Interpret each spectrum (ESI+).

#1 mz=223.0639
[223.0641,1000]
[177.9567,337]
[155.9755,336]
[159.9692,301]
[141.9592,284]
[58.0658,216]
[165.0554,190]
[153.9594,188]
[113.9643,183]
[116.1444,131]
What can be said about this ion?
Reads as inorganic or metal-containing ion. RT = 7.6 min

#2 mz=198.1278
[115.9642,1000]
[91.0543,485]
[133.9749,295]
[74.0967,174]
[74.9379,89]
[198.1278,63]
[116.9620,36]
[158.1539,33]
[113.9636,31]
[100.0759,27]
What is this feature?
Ion formula C14H16N+; adduct and structure open. Much of the strong signal is not assigned to this ion. RT = 7.3 min

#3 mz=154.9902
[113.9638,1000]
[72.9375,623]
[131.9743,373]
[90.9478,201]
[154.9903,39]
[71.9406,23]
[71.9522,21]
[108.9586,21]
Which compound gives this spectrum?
Reads as inorganic or metal-containing ion. RT = 7.3 min

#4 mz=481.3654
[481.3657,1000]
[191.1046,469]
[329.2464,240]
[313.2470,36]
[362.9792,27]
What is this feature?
Likely formula C30H50O3 ([M+Na]+, ion C30H50NaO3+). RT = 7.2 min.
Peaks: 191.1046 = C10H16NaO2+; 481.3657 = precursor

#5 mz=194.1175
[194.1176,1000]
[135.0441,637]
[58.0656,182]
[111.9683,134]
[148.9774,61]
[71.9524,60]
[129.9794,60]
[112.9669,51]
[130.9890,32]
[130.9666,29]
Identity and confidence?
Likely formula C11H16NO2 ([M]+, ion C11H16NO2+). RT = 7.5 min.
Peaks: 58.0656 = C3H8N+ (loss of C8H8O2); 135.0441 = C8H7O2+ (loss of C3H9N); 194.1176 = precursor
Candidates for C11H16NO2 [M]+, with the chance of each: 53% (4-carboxyphenyl)methyl-trimethylazanium, C[N+](C)(C)Cc1ccc(C(=O)O)cc1; 47% none of these

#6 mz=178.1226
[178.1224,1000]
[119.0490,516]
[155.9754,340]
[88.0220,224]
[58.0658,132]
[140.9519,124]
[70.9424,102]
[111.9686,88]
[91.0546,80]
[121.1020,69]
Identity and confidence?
Ion formula C11H16NO+; adduct and structure open. RT = 7.4 min

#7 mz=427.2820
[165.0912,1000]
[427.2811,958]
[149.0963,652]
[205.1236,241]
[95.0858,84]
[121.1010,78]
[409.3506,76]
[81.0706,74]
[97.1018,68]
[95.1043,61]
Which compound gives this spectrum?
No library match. No confident formula. Small ions: 149.0963 C10H13O+, 121.1010 C9H13+, 97.1018 C7H13+, 95.0858 C7H11+, 81.0706 C6H9+. RT = 7.1 min

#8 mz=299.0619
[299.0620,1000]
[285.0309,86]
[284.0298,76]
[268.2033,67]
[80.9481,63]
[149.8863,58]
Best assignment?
Tentative composition C12H16N2O3PS+. This scan alone may not settle the call. RT = 7.6 min

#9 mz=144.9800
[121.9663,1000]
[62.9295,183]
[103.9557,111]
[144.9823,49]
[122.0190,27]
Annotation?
Reads as inorganic or metal-containing ion. This scan alone may not settle the call. RT = 7.2 min

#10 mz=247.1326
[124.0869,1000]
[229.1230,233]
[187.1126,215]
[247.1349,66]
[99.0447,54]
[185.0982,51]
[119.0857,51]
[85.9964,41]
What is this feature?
Tentative composition C15H19O3+. RT = 7.5 min

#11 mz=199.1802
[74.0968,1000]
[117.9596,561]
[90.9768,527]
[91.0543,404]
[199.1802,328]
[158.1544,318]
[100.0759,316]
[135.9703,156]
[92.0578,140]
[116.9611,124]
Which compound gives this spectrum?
Tentative composition C11H23N2O+. Class: Organic carbonic acids and derivatives. RT = 7.2 min.
Peaks: 74.0968 = C4H12N+ (loss of C7H11NO); 91.0543 = C7H7+ (loss of C4H16N2O); 100.0759 = C5H10NO+ (loss of C6H13N); 158.1544 = C9H20NO+ (loss of C2H3N); 199.1802 = precursor

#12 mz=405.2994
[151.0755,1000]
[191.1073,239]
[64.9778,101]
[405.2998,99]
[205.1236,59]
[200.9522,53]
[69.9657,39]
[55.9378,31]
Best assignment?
[M+H]+ of C25H40O4; a weak lead is 11'-Carboxy-gamma-chromanol, Cc1c(O)cc2c(c1C)OC(C)(CCCC(C)CCCC(C)CCC(=O)O)CC2 or something close to it. RT = 7.4 min.
Peaks: 151.0755 = C9H11O2+; 191.1073 = C12H15O2+; 405.2998 = precursor
Candidates for C25H40O4 [M+H]+, with the chance of each: 70% 11'-Carboxy-gamma-chromanol, Cc1c(O)cc2c(c1C)OC(C)(CCCC(C)CCCC(C)CCC(=O)O)CC2; 30% none of these

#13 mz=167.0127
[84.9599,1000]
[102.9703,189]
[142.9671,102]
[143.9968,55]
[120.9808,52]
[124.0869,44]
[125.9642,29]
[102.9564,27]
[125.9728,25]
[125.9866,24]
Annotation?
Reads as inorganic or metal-containing ion. RT = 7.4 min

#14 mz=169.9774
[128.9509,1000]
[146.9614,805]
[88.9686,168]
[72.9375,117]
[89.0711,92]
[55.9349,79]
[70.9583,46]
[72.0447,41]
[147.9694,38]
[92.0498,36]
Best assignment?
Reads as inorganic or metal-containing ion. RT = 7.6 min

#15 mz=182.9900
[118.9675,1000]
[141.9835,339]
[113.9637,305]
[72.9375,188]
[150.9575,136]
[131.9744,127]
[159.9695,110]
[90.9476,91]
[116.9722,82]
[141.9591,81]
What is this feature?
Reads as inorganic or metal-containing ion. RT = 7.4 min

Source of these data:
Organism: Rattus norvegicus
Acquired on: Q Exactive
Preparation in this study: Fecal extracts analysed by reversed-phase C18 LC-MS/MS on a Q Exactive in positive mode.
Material: feces
Treatment: prebiotic diet
Setting: chronic disruption of rhythms
Title: ONR Primary - Rat - fecal
